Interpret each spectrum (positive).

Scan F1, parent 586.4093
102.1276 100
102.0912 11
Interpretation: Low-mass fragments fit 102.1276 C6H16N+, 102.0912 C5H12NO+. Formula candidates: C35H56NO6+ 0.77. Collision energy 27.5.

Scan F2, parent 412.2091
184.0731 100
104.1068 27 C5H14NO+
86.0963 8 C5H12N+
412.2093 5 C17H35NO8P+ (precursor)
Interpretation: A weak lead: LPC 9:1;O, C17H34NO8P, [M+H]+. Collision energy 27.5.

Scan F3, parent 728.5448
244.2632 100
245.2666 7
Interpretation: Formula candidates: C44H74NO7+ 0.54. The first would be C44H73NO7 as [M+H]+. Collision energy 27.5.

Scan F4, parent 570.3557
184.0730 100
86.0963 91 C5H12N+
89.0596 16
133.1013 14 C10H13+
Interpretation: Likely the lipid LPC 22:5 (C30H52NO7P, [M+H]+). Collision energy 27.5.

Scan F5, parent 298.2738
280.2628 100 C18H34NO+ (H2O lost)
284.0304 36
68.9628 24
281.0509 23
Interpretation: C18H36NO2+; most likely C18H35NO2 as [M+H]+. No structure assigned. Collision energy 27.5.
Structure candidates for C18H35NO2 [M+H]+, most likely first: Cassine, CC(=O)CCCCCCCCCCC1CCC(O)C(C)N1: 0.35 | none of these: 0.65

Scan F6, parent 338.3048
150.0993 100
149.0959 98 C10H13O+ (C11H27NO lost)
101.0596 73 C5H9O2+
279.2318 54 C18H31O2+ (C3H9N lost)
111.0802 46 C7H11O+
81.0698 46 C6H9+
57.0701 34 C4H9+
134.1044 34
338.3050 33 C21H40NO2+ (precursor)
85.0646 30 C5H9O+
109.0646 30 C7H9O+
93.0699 28 C7H9+
133.1010 26 C10H13+
112.0834 25
171.1019 24
154.0942 24
153.0908 24 C9H13O2+ (C12H27N lost)
172.1050 23
Interpretation: Composition C21H40NO2+; not identified further. A better scan would help confirm this. Collision energy 27.5.

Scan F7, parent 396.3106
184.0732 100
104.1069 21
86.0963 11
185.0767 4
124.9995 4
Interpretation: Low-mass fragments fit 104.1069 C5H14NO+, 86.0963 C5H12N+. Collision energy 27.5.

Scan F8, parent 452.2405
184.0732 100
104.1068 25 C5H14NO+
86.0963 9 C5H12N+
124.9997 4 C2H6O4P+
Interpretation: A weak lead: LPC 12:2;O, C20H38NO8P, [M+H]+. Collision energy 27.5.

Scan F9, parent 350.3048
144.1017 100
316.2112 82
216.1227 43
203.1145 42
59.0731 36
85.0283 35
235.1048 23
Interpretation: C22H40NO2+; most likely C22H39NO2 as [M+H]+. No structure assigned. Much of the strong signal is not assigned to this ion. Collision energy 27.5.

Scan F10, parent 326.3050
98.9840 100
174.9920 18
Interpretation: Composition C20H40NO2+; not identified further. Much of the strong signal is not assigned to this ion. Collision energy 27.5.

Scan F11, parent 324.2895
87.0440 100 C4H7O2+
62.0602 82 C2H8NO+
101.0597 49 C5H9O2+
Interpretation: Likely the lipid NAE 18:2 (C20H37NO2, [M+H]+). Collision energy 27.5.

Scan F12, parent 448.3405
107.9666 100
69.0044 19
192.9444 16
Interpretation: Best ion formula, uncertain: C27H46NO4+. A better scan would help confirm this. Much of the strong signal is not assigned to this ion. Collision energy 27.5.

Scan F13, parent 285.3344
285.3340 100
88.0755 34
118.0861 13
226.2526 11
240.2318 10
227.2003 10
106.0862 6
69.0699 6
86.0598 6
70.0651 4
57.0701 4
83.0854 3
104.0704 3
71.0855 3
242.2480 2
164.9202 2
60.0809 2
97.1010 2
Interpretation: Low-mass fragments fit 83.0854 C6H11+, 71.0855 C5H11+, 70.0651 C4H8N+, 69.0699 C5H9+, 60.0809 C3H10N+, 57.0701 C4H9+. Collision energy 27.5.

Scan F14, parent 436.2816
184.0732 100
68.9976 91 C3HO2+
Interpretation: A weak lead: LPE 16:0, C21H44NO7P, [M+H-H2O]+. This ion alone may not settle the call. Collision energy 27.5.

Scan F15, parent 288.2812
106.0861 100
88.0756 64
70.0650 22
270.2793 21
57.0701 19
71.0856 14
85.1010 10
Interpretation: Low-mass fragments fit 88.0756 C4H10NO+, 85.1010 C6H13+, 71.0856 C5H11+, 70.0650 C4H8N+, 57.0701 C4H9+. Collision energy 27.5.

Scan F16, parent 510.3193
184.0732 100
104.1069 84 C5H14NO+
86.0963 15 C5H12N+
Interpretation: A weak lead: LPC 16:1;O, C24H48NO8P, [M+H]+. Collision energy 27.5.

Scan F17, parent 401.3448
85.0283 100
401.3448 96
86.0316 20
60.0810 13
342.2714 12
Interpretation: Composition C23H46NO4+; not identified further. Class: Fatty Acyls. What was isolated is the M+1 isotope of that ion. Collision energy 27.5.

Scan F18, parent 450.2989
85.0283 100 C4H5O2+
394.2368 39 C25H32NO3+ (C4H8 lost)
338.1747 28 C21H24NO3+ (C8H16 lost)
Interpretation: Best ion formula, uncertain: C29H40NO3+. Collision energy 27.5.

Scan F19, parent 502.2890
133.1010 100 C10H13+
149.0958 25 C10H13O+
85.0644 13 C5H9O+
459.2451 13
111.0803 11 C7H11O+
91.0539 11 C7H7+
Interpretation: Likely the lipid LPE 18:1 (C23H46NO7P, [M+Na]+). This ion alone may not settle the call. Collision energy 27.5.

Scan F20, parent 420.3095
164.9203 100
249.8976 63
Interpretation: Best ion formula, uncertain: C23H43NNaO4+. This ion alone may not settle the call. Much of the strong signal is not assigned to this ion. Collision energy 27.5.

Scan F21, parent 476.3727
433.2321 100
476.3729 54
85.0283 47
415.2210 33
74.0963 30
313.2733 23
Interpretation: Low-mass fragments fit 85.0283 C4H5O2+, 74.0963 C4H12N+. Collision energy 27.5.

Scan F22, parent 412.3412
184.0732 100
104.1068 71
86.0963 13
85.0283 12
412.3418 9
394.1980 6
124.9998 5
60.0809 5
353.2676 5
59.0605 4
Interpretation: Low-mass fragments fit 104.1068 C5H14NO+, 86.0963 C5H12N+, 85.0283 C4H5O2+. Collision energy 27.5.

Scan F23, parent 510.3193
184.0733 100
104.1069 68 C5H14NO+
Interpretation: A weak lead: LPC 16:1;O, C24H48NO8P, [M+H]+. Collision energy 27.5.

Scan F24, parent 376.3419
376.3424 100 C21H46NO4+ (precursor)
284.2943 22 C18H38NO+ (C3H8O3 lost)
89.0594 16
195.1225 14
Interpretation: Best ion formula, uncertain: C21H46NO4+. Collision energy 27.5.

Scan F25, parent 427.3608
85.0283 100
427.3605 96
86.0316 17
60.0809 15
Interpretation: Composition C25H48NO4+; not identified further. Class: Fatty Acyls. What was isolated is the M+1 isotope of that ion. Collision energy 27.5.
